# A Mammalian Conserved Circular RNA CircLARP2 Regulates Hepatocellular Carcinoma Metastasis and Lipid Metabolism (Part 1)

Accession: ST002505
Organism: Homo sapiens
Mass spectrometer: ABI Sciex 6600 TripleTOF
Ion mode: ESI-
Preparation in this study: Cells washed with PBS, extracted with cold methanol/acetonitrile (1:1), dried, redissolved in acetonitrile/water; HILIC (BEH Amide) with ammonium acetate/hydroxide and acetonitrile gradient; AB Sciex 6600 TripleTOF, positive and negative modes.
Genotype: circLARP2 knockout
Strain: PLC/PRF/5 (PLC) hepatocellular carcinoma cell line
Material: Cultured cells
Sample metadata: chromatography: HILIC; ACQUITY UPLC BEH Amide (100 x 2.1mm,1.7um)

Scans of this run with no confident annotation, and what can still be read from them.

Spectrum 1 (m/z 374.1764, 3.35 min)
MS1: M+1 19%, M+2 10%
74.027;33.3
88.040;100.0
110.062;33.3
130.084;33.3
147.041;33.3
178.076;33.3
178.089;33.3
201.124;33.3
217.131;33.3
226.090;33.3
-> Likely formula C16H29N3O5S ([M-H]-, ion C16H28N3O5S-). Likely class: Carboxylic acids and derivatives. This scan alone may not settle the call. Confidence 0.92.
Fragment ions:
88.040: C3H6NO2-
110.062: C6H8NO-
147.041: C4H7N2O4-
178.089: C7H16NO2S-
201.124: C9H17N2O3-
226.090: C11H16NO2S-
Chance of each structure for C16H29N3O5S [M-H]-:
CSCCC(NC(C)=O)C(=O)NC(CC(C)C)C(=O)NC(C)C(=O)O (in silico): 0.12
CCC(C)C(NC(=O)C(CCSC)NC(C)=O)C(=O)NC(C)C(=O)O (in silico): 0.04
other: 0.84

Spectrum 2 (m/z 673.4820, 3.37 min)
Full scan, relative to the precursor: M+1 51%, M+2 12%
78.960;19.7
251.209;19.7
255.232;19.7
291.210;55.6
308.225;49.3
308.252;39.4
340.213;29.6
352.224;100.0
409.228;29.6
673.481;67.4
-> Best ion formula, uncertain: C37H70O8P-. Confidence 0.58.
Fragment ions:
78.960: O3P-
255.232: C16H31O2-
673.481: C37H70O8P- precursor

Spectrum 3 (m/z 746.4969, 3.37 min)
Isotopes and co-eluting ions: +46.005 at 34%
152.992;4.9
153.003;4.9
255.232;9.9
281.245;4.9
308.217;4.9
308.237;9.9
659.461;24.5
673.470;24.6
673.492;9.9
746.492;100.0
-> Unknown.

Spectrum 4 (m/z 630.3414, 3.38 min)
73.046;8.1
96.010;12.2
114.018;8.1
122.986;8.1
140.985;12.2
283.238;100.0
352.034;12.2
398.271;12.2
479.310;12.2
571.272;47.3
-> Low-mass fragments fit 114.018 C4H4NO3-, 96.010 C4H2NO2-.

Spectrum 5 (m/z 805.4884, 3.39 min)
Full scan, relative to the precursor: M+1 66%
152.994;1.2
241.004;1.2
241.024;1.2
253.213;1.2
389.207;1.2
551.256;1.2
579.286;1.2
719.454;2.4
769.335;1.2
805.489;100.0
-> Best ion formula, uncertain: C41H74O13P-.

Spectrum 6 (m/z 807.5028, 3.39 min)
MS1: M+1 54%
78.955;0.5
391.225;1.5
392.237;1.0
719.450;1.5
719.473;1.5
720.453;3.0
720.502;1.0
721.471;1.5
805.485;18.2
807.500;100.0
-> Best ion formula, uncertain: C41H76O13P-. This scan alone may not settle the call.

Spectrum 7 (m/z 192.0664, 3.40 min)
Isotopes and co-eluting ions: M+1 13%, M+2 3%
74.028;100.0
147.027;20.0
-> Ion formula C10H10NO3-; adduct and structure open. This scan alone may not settle the call. Some main peaks are unassigned, so the spectrum may be mixed.

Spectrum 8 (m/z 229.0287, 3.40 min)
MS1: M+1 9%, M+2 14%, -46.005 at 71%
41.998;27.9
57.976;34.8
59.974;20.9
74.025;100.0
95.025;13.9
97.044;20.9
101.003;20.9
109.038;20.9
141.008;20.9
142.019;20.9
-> Best ion formula, uncertain: C8H9N2O4S-. Confidence 0.90.
Fragment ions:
41.998: CNO-
57.976: CNS-
74.025: C2H4NO2-
95.025: C4H3N2O-

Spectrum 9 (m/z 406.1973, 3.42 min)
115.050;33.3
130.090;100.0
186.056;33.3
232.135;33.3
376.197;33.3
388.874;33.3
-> Best ion formula, uncertain: C20H28N3O6-. Some main peaks are unassigned, so the spectrum may be mixed.

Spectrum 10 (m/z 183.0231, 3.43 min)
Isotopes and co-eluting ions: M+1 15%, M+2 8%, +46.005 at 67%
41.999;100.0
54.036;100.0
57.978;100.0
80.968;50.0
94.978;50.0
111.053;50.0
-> Best ion formula, uncertain: C7H7N2O2S-. This ion alone may not settle the call.

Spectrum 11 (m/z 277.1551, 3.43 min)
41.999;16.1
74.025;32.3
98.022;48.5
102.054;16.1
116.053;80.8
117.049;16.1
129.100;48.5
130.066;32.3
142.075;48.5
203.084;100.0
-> Low-mass fragments fit 130.066 C9H8N-, 74.025 C2H4NO2-. The spectrum may be mixed.

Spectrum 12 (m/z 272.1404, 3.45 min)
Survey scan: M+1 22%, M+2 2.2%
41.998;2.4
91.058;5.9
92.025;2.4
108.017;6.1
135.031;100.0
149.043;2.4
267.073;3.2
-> Formula candidates: C15H18N3O2- 0.88. If right, neutral C15H19N3O2, [M-H]-.

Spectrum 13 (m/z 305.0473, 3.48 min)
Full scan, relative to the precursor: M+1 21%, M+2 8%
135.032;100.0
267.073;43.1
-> Tentatively Inosine, O=c1nc[nH]c2c1ncn2C1OC(CO)C(O)C1O (C10H12N4O5, [M+Cl]-). What was isolated is the M+2 isotope of that ion. Confidence 0.64.

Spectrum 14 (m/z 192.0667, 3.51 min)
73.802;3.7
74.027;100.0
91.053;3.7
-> Best ion formula, uncertain: C10H10NO3-. May be an in-source fragment. Some main peaks are unassigned, so the spectrum may be mixed.

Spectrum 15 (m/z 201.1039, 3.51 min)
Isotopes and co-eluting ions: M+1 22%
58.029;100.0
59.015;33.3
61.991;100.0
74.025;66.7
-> Ion formula C12H13N2O-; adduct and structure open. This scan alone may not settle the call. Some main peaks are unassigned, so the spectrum may be mixed.
